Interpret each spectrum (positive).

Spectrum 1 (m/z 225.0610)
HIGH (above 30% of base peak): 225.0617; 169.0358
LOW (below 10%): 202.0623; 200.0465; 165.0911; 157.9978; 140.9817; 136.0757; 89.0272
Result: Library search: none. Ranked ion formulas (unconfirmed): C8H17O3S2+ (score 0.08, explains 33%). Retention 6.6 min.

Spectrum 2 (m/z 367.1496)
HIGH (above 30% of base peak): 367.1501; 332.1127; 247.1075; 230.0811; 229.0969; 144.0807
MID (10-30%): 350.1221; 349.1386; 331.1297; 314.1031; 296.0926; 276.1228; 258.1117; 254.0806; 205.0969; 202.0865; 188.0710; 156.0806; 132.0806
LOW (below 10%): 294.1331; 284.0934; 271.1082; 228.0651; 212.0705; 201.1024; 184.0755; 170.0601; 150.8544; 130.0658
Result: Main product ions: 247.1075 C13H15N2O3+, 230.0811 C13H12NO3+, 229.0969 C13H13N2O2+. [M+H]+ of C17H22N2O7; probably 1-beta-D-Glucopyranosyl-L-tryptophan, NC(Cc1cn(C2OC(CO)C(O)C(O)C2O)c2ccccc12)C(=O)O or a near isomer. Retention 7.2 min.
Chance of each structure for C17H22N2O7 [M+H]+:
- Tryptophan 2-C-mannoside, NC(Cc1c(C2OC(CO)C(O)C(O)C2O)[nH]c2ccccc12)C(=O)O, p=30%
- O=C(O)C1Cc2c([nH]c3ccccc23)C(C(O)C(O)C(O)C(O)CO)N1, p=12%
- 1-beta-D-Glucopyranosyl-L-tryptophan, NC(Cc1cn(C2OC(CO)C(O)C(O)C2O)c2ccccc12)C(=O)O, p=10%
- not listed, p=48%

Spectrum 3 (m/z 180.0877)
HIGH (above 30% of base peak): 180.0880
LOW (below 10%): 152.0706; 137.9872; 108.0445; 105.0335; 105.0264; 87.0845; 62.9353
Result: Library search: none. No confident formula. Fragments with one fitting formula: 152.0706 C8H10NO2+, 108.0445 C6H6NO+. Retention 6.7 min.

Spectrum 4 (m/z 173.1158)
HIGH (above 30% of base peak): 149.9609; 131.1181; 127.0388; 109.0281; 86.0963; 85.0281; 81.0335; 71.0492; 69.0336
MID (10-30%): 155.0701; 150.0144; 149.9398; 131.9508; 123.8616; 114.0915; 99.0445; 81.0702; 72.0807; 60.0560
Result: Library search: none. No confident formula. Fragments with one fitting formula: 131.1181 C6H15N2O+, 71.0492 C4H7O+, 69.0336 C4H5O+. Retention 6.7 min.

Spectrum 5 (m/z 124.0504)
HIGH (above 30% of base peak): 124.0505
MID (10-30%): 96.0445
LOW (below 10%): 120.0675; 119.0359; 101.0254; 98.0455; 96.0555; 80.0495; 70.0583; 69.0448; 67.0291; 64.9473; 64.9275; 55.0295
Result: Peaks explained: 69.0448 C3H5N2+, 67.0291 C3H3N2+. The ion is C5H6N3O+. Retention 6.9 min.

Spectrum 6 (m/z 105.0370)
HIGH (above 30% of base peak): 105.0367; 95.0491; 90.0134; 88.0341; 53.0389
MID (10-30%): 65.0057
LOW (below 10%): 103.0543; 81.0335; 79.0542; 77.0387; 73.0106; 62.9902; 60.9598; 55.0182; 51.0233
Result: Ion formula probably C4H9OS+. This spectrum alone may not be enough to confirm it. Retention 7.3 min.

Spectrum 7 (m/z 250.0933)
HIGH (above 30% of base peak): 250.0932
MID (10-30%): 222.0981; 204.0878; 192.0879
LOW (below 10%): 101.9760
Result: Fragments: 222.0981 C9H12N5O2+, 204.0878 C9H10N5O+, 192.0879 C8H10N5O+. C10H12N5O3+; most likely C10H11N5O3 as [M+H]+. No structure assigned. Retention 7.0 min.

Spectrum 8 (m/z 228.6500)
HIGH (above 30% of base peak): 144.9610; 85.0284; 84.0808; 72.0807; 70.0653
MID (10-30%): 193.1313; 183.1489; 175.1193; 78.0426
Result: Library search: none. No confident formula. Retention 7.1 min.

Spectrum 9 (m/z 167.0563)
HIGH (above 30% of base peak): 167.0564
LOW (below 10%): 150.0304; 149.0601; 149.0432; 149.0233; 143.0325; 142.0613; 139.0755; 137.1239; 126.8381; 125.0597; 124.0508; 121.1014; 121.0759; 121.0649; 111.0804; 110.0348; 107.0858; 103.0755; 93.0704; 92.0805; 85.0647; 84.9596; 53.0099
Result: Main product ions: 150.0304 C6H4N3O2+, 124.0508 C5H6N3O+, 110.0348 C4H4N3O+. C6H7N4O2+; most likely C6H6N4O2 as [M+H]+. No structure assigned. Retention 6.8 min.

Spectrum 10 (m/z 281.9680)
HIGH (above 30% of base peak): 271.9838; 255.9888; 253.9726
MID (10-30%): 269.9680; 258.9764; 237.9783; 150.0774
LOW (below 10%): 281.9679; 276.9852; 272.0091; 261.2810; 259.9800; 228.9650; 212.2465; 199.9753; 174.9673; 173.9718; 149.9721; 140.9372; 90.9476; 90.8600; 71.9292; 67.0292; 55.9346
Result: Reads as inorganic or metal-containing ion. Retention 6.8 min.

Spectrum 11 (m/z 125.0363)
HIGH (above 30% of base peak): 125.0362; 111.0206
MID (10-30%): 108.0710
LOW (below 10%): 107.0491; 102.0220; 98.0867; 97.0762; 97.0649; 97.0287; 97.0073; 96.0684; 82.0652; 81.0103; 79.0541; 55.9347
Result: [M+H]+ of C3H9O3P; best candidate, uncertain: Dimethyl methylphosphonate, COP(C)(=O)OC. Retention 7.4 min.
Chance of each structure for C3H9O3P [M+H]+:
- Dimethyl methylphosphonate, COP(C)(=O)OC, p=55%
- not listed, p=45%

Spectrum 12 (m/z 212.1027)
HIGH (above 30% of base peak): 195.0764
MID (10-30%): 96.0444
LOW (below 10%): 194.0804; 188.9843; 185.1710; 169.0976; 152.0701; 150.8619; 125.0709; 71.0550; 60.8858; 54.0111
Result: Fragments: 195.0764 C9H11N2O3+, 125.0709 C6H9N2O+, 96.0444 C5H6NO+. C9H14N3O3+; most likely C9H13N3O3 as [M+H]+. No structure assigned. Retention 6.7 min.

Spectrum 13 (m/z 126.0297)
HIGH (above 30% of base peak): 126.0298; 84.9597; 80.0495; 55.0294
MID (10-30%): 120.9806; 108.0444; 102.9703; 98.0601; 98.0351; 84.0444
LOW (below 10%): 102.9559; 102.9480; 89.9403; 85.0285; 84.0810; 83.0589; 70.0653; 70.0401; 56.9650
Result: Ion formula probably C4H4N3O2+. This spectrum alone may not be enough to confirm it. Retention 6.9 min.

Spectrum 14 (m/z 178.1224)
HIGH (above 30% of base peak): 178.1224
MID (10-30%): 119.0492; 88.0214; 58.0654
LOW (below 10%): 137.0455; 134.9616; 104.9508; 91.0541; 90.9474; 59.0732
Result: The ion is C11H16NO+. This scan alone may not settle the call. Retention 6.7 min.
Chance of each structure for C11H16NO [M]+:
- trimethyl(phenacyl)azanium, C[N+](C)(C)CC(=O)c1ccccc1, p=35%
- (2-formylphenyl)methyl-trimethylazanium, C[N+](C)(C)Cc1ccccc1C=O, p=21%
- (3-formylphenyl)methyl-trimethylazanium, C[N+](C)(C)Cc1cccc(C=O)c1, p=6%
- [(E)-2-(4-hydroxyphenyl)ethenyl]-trimethylazanium, C[N+](C)(C)C=Cc1ccc(O)cc1, p=5%
- (4-formylphenyl)methyl-trimethylazanium, C[N+](C)(C)Cc1ccc(C=O)cc1, p=3%
- not listed, p=30%

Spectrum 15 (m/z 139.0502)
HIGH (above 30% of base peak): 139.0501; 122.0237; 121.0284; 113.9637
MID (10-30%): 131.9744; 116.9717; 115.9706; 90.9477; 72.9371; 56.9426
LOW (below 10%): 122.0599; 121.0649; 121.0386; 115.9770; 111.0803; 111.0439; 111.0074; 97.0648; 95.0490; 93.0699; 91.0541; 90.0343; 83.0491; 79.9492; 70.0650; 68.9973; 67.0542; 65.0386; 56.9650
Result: Main product ions: 122.0237 C6H4NO2+, 121.0386 C6H5N2O+, 83.0491 C5H7O+, 68.9973 C3HO2+, 65.0386 C5H5+. C6H7N2O2+; most likely C6H6N2O2 as [M+H]+. No structure assigned. Retention 6.9 min.

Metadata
Species: Homo sapiens
Material: breast milk
Method: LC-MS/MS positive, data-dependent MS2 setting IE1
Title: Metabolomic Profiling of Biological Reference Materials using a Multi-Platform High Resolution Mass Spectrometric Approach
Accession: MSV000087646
